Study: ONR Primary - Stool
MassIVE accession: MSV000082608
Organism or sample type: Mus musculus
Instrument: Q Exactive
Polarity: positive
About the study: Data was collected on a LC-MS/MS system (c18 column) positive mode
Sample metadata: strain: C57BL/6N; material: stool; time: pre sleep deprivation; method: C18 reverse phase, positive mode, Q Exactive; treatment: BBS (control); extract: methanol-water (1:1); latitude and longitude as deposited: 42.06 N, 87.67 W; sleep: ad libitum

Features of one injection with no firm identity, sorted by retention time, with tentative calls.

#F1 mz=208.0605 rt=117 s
56.965 7
149.060 8 C9H9O2+ (CHNO2 lost)
156.115 9
162.055 100 C9H8NO2+ (CH2O2 lost)
165.130 8
208.061 12 C10H10NO4+ precursor
-> Likely formula C10H9NO4 ([M+H]+, ion C10H10NO4+). Estimated probability 0.70.
Ranked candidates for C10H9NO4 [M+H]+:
- 2-(6-hydroxy-2-oxo-1,3-dihydroindol-3-yl)acetic acid, O=C(O)CC1C(=O)Nc2cc(O)ccc21 0.05
- 2-(5,6-dihydroxy-1H-indol-3-yl)acetic acid, O=C(O)Cc1c[nH]c2cc(O)c(O)cc12 0.04
- JS-1, O=C(O)C1Cc2cc(O)c(O)cc2C=N1 0.03
- other 0.88

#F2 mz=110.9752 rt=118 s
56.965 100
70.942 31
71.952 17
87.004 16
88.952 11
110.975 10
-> Reads as inorganic or metal-containing ion. Estimated probability 0.80.

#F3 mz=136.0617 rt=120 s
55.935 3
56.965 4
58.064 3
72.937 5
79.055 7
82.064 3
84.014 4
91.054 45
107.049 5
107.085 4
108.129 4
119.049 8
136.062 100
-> Tentative composition C5H6N5+.

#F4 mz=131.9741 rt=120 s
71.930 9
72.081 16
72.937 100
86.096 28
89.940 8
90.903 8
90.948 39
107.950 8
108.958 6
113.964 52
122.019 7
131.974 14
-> Reads as inorganic or metal-containing ion. Estimated probability 0.80.

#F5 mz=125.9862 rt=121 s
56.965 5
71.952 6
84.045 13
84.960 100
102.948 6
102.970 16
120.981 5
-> Reads as calcium adduct ion (CaC3H4NO2+). Estimated probability 0.65.

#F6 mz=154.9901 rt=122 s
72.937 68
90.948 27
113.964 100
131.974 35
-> Reads as inorganic or metal-containing ion. Estimated probability 0.80.

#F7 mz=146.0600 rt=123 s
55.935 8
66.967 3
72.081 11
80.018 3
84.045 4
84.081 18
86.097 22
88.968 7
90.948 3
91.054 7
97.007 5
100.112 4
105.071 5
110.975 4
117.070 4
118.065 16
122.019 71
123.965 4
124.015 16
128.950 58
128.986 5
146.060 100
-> Composition C9H8NO+; not identified further. This scan alone may not settle the call. Some main peaks are unassigned, so the spectrum may be mixed.

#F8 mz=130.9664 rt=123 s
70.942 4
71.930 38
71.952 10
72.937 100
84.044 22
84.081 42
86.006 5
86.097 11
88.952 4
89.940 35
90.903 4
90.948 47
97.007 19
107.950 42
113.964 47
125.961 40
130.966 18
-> Reads as inorganic or metal-containing ion. Estimated probability 0.80.

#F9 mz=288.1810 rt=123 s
55.055 5 C4H7+
55.944 4
60.081 8 C3H10N+
70.065 6 C4H8N+
84.045 4 C4H6NO+
84.081 18 C5H10N+
84.086 4
100.076 7 C5H10NO+
101.060 9 C5H9O2+
105.070 18 C8H9+
109.101 9 C8H13+
112.076 55 C6H10NO+
135.080 7 C9H11O+
140.070 36 C7H10NO2+
156.081 6 C11H10N+
170.118 9 C9H16NO2+
183.091 7
196.958 5
206.154 26 C13H20NO+ (CH6O4 lost)
229.097 21
234.148 7 C14H20NO2+ (3 H2O lost)
252.159 6 C14H22NO3+ (2 H2O lost)
270.168 6
288.180 100 C14H26NO5+ precursor
-> Likely formula C14H25NO5 ([M+H]+, ion C14H26NO5+). This scan alone may not settle the call. Estimated probability 0.76.

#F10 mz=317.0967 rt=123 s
84.081 5 C5H10N+
86.097 14 C5H12N+
156.063 23 C5H11NNaO3+
158.044 100
182.042 44 C6H9NNaO4+
184.023 11
317.097 4 C11H14N6NaO4+ precursor
-> Likely formula C11H14N6O4 ([M+Na]+, ion C11H14N6NaO4+). Estimated probability 0.83.

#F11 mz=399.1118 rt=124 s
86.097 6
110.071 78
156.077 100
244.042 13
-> Ranked ion formulas (unconfirmed): C19H19N4O4S+ (score 0.56, explains 78%). If right, neutral C19H18N4O4S, [M+H]+. Under C19H19N4O4S+: assigned ions: 244.042 C13H10NO2S+, 156.077 C6H10N3O2+, 110.071 C5H8N3+, 86.097 C5H12N+. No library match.

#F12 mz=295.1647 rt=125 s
55.055 7 C4H7+
59.049 2 C3H7O+
83.049 3 C5H7O+
86.096 13 C5H12N+
95.060 3 C5H7N2+
101.060 9 C5H9O2+
133.075 3 C8H9N2+
134.081 5 C5H12NO3+
136.062 17
162.041 9
177.102 2 C10H13N2O+
195.112 30 C10H15N2O2+
196.116 2
295.164 100 C15H23N2O4+ precursor
-> Likely formula C15H22N2O4 ([M+H]+, ion C15H23N2O4+). This scan alone may not settle the call. Estimated probability 0.82.
Ranked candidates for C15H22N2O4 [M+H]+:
- H-Tyr-Ile-OH, CCC(C)C(NC(=O)C(N)Cc1ccc(O)cc1)C(=O)O 0.14
- other 0.86

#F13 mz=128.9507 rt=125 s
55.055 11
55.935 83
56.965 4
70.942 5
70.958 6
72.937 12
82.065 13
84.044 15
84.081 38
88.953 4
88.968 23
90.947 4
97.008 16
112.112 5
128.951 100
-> Reads as inorganic or metal-containing ion. Estimated probability 0.80.

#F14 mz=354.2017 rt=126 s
53.049 5
72.081 8 C4H10N+
84.081 10 C5H10N+
86.096 7 C5H12N+
110.071 8 C5H8N3+
241.115 12
310.172 13
354.203 100 C17H28N3O5+ precursor
-> Tentative composition C17H28N3O5+. This scan alone may not settle the call. Estimated probability 0.69.
Ranked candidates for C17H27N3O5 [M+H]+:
- O=C(O)CCCCCCCCCC(=O)NC(Cc1cnc[nH]1)C(=O)O (in silico) 0.08
- CCCCCC1OC(O)CC1n1cnc(CC(NC(C)=O)C(=O)O)c1 0.06
- other 0.86

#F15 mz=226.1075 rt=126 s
55.055 8 C4H7+
70.065 6 C4H8N+
84.081 9 C5H10N+
86.096 8 C5H12N+
101.934 5
112.039 37 C5H6NO2+
125.108 7
126.055 29 C6H8NO2+
191.999 6
220.801 6
226.107 100 C11H16NO4+ precursor
-> Tentative composition C11H16NO4+. Estimated probability 0.76.

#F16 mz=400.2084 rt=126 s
64.043 5
70.065 14 C4H8N+
84.081 10 C5H10N+
101.867 6
110.071 71 C5H8N3+
156.077 63 C6H10N3O2+
279.208 8
353.276 8
354.199 10
382.895 7
400.206 100 C18H30N3O7+ precursor
-> Tentative composition C18H30N3O7+. This scan alone may not settle the call. Estimated probability 0.54.

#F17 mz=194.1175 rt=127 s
58.066 21 C3H8N+
107.049 3 C7H7O+ (C4H9NO lost)
135.044 66 C8H7O2+ (C3H9N lost)
150.127 3 C10H16N+ (CO2 lost)
194.117 100 C11H16NO2+ precursor
-> [M]+ of C11H16NO2; a weak lead is (4-carboxyphenyl)methyl-trimethylazanium, C[N+](C)(C)Cc1ccc(C(=O)O)cc1 or something close to it. Estimated probability 0.52.
Ranked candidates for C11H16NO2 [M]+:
- (4-carboxyphenyl)methyl-trimethylazanium, C[N+](C)(C)Cc1ccc(C(=O)O)cc1 0.50
- (3-carboxyphenyl)methyl-trimethylazanium, C[N+](C)(C)Cc1cccc(C(=O)O)c1 0.06
- other 0.44

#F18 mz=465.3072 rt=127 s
58.083 5
70.066 9 C4H8N+
86.097 6 C5H12N+
100.076 100 C5H10NO+
102.883 6
130.087 39 C6H12NO2+
171.149 9 C9H19N2O+
287.283 7
465.305 83 C24H41N4O5+ precursor
-> Likely formula C24H40N4O5 ([M+H]+, ion C24H41N4O5+). This scan alone may not settle the call. Estimated probability 0.71.

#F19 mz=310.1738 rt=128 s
51.074 4
70.065 7 C4H8N+
84.081 13 C5H10N+
86.096 7 C5H12N+
110.967 6
116.045 5 C3H6N3O2+
146.027 26
154.084 14 C6H13NNaO2+
197.089 85 C7H14N2NaO3+
269.702 8
310.174 100 C13H25N3NaO4+ precursor
-> Likely formula C13H25N3O4 ([M+Na]+, ion C13H25N3NaO4+). Estimated probability 0.79.
